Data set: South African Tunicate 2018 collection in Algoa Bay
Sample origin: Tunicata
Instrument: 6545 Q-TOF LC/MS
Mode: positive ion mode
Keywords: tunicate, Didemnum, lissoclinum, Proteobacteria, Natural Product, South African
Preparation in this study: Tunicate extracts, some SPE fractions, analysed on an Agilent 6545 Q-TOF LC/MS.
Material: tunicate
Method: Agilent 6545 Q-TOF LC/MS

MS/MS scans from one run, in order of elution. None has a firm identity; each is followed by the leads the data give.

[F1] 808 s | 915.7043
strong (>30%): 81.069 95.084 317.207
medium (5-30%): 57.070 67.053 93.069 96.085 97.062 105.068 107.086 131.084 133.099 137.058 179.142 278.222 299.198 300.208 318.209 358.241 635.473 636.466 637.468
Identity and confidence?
Fragments with one fitting formula: 107.086 C8H11+, 81.069 C6H9+, 67.053 C5H7+, 57.070 C4H9+. No formula scored well. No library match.

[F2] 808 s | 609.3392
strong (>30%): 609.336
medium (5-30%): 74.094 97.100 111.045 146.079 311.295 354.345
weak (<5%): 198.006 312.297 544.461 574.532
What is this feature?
Tentative composition C34H50NaO8+. A better scan would help confirm this.

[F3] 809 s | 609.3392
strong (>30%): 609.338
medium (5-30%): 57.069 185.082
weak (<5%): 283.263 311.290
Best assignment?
Composition C34H50NaO8+; not identified further. Another ion of the same compound would help confirm this.

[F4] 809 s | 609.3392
strong (>30%): 57.070 [C4H9+] 83.086 [C6H11+] 88.077 163.055 [C13H7+]
medium (5-30%): 147.025 609.337 [C34H50NaO8+ (precursor)]
What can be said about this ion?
Tentative composition C34H50NaO8+. A better scan would help confirm this.

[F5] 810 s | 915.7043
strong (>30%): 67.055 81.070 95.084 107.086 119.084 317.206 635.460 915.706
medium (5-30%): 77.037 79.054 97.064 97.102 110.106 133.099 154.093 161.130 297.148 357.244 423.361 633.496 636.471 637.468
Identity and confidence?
Fragments with one fitting formula: 107.086 C8H11+, 97.102 C7H13+, 81.070 C6H9+, 79.054 C6H7+, 67.055 C5H7+. No formula scored well. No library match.

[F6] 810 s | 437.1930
strong (>30%): 81.070 [C6H9+] 163.148 [C12H19+] 361.969
weak (<5%): 437.195 [C24H30NaO6+ (precursor)]
What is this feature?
Tentative composition C24H30NaO6+. A better scan would help confirm this.
Possible structures for C24H30O6 [M+Na]+ (probability): 0.10 Eplerenone, COC(=O)C1CC2=CC(=O)CCC2(C)C23OC2CC2(C)C(CCC24CCC(=O)O4)C13 | 0.90 something else

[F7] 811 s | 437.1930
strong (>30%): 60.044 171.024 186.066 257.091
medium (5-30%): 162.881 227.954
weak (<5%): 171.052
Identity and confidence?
Tentative composition C24H30NaO6+. A better scan would help confirm this. Some main peaks are unassigned, so the spectrum may be mixed.

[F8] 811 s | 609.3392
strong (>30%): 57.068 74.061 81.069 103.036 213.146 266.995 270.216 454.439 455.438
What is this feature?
Tentative composition C34H50NaO8+. A better scan would help confirm this. Some main peaks are unassigned, so the spectrum may be mixed.

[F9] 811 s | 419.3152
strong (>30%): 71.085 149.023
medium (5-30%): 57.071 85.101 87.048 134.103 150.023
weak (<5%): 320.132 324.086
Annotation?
Tentative formulas, best first: C26H43O4+ 0.61. If right, neutral C26H42O4, [M+H]+. Under C26H43O4+: assigned ions: 149.023 C8H5O3+, 85.101 C6H13+, 71.085 C5H11+. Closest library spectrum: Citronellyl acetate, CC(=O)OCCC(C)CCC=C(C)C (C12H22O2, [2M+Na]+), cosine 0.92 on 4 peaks; too weak to name it.

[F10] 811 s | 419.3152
strong (>30%): 57.070 [C4H9+] 71.085 [C5H11+] 149.022 [C8H5O3+]
medium (5-30%): 72.043 72.089 91.054 [C7H7+] 97.074 150.028 201.036
weak (<5%): 121.030 155.084
What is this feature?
[M+H]+ of C26H42O4; a weak lead is Diisononyl phthalate, CC(C)CCCCCCOC(=O)c1ccccc1C(=O)OCCCCCCC(C)C or something close to it.
Possible structures for C26H42O4 [M+H]+ (probability): 0.56 Diisononyl phthalate, CC(C)CCCCCCOC(=O)c1ccccc1C(=O)OCCCCCCC(C)C | 0.07 Bis(3,5,5-trimethylhexyl) phthalate, CC(CCOC(=O)c1ccccc1C(=O)OCCC(C)CC(C)(C)C)CC(C)(C)C | 0.05 CC(C)CCCCCCCOC(=O)c1ccccc1C(=O)OCCCCCC(C)C | 0.03 bis(2,6-dimethylheptyl) benzene-1,2-dicarboxylate, CC(C)CCCC(C)COC(=O)c1ccccc1C(=O)OCC(C)CCCC(C)C | 0.29 something else

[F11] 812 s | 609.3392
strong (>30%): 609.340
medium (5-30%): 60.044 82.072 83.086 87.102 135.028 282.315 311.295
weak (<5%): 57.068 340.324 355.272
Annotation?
Tentative composition C34H50NaO8+. A better scan would help confirm this.

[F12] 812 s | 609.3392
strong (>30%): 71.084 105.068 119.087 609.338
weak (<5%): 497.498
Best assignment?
Tentative composition C34H50NaO8+. A better scan would help confirm this.

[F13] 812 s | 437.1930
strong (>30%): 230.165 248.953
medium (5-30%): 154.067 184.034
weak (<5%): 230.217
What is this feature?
Tentative composition C24H30NaO6+. A better scan would help confirm this.

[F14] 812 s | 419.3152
strong (>30%): 57.071 71.085 [C5H11+] 85.101 [C6H13+] 149.023 [C8H5O3+]
medium (5-30%): 150.027 151.025 167.031 184.114 264.068 310.041 360.148
weak (<5%): 149.164
What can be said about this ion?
Likely formula C26H42O4 ([M+H]+, ion C26H43O4+). A better scan would help confirm this.

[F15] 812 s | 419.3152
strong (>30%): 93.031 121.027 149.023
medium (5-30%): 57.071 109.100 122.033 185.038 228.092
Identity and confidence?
Likely formula C26H42O4 ([M+H]+, ion C26H43O4+).

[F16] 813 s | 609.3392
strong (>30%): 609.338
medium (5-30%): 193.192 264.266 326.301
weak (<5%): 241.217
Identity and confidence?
Tentative composition C34H50NaO8+. A better scan would help confirm this.

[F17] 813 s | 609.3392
strong (>30%): 609.339 [C34H50NaO8+ (precursor)]
medium (5-30%): 57.070 [C4H9+] 83.083 107.086 [C8H11+] 311.294 [C20H39O2+] 474.219
What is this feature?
Tentative composition C34H50NaO8+. A better scan would help confirm this.

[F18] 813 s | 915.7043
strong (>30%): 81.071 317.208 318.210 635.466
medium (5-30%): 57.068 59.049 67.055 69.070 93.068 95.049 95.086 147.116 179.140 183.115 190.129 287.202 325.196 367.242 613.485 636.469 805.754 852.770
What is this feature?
Fragments with one fitting formula: 147.116 C11H15+, 95.086 C7H11+, 81.071 C6H9+, 69.070 C5H9+, 67.055 C5H7+, 59.049 C3H7O+. No formula scored well. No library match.

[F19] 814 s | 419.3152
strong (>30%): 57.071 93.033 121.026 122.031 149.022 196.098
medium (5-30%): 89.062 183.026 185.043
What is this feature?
Composition C26H43O4+; not identified further. A better scan would help confirm this.

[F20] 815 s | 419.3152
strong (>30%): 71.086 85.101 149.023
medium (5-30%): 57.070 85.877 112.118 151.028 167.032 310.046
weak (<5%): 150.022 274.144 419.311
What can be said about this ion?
Fragments with one fitting formula: 85.101 C6H13+, 71.086 C5H11+, 57.070 C4H9+. No formula scored well. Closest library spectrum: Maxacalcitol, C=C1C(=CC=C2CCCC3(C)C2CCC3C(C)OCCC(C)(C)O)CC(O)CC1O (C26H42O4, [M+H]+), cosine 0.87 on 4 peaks; too weak to name it.

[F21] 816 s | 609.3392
strong (>30%): 609.339 [C34H50NaO8+ (precursor)]
medium (5-30%): 69.069 [C5H9+] 73.027 [C3H5O2+]
weak (<5%): 469.202 592.591 593.495 595.580
What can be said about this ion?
Tentative composition C34H50NaO8+. A better scan would help confirm this.

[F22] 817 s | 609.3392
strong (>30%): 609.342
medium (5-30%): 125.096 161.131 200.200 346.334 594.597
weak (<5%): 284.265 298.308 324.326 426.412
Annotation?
Tentative composition C34H50NaO8+. A better scan would help confirm this.
